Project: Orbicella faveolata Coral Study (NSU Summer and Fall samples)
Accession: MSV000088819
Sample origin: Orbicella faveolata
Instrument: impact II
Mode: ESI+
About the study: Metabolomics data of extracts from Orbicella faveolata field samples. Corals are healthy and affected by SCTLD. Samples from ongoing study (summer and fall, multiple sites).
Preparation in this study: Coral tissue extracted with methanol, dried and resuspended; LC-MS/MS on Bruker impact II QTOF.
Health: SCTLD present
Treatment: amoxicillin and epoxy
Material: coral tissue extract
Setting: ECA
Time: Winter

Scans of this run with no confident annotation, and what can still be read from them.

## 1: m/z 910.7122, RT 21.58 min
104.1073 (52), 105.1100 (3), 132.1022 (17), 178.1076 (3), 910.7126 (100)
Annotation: Best ion formula, uncertain: C56H96NO8+.
Assigned peaks: m/z 910.7126 C56H96NO8+ (precursor); m/z 178.1076 C7H16NO4+; m/z 132.1022 C6H14NO2+; m/z 104.1073 C5H14NO+

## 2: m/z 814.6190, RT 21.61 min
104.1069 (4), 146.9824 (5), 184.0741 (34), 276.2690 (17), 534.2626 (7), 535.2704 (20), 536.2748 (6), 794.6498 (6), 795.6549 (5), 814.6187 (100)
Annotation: Tentatively the lipid PC 38:3 (C46H86NO8P, [M+H]+). The selected precursor is its M+2 isotope peak. Confidence 0.58.

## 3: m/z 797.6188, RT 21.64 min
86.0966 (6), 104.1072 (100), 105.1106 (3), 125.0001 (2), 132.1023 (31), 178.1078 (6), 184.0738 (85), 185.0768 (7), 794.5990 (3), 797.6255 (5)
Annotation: Low-mass fragments fit 132.1023 C6H14NO2+, 104.1072 C5H14NO+, 86.0966 C5H12N+. Often a marker: 104.1072 (choline); isomers are possible. No formula scored well. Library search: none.
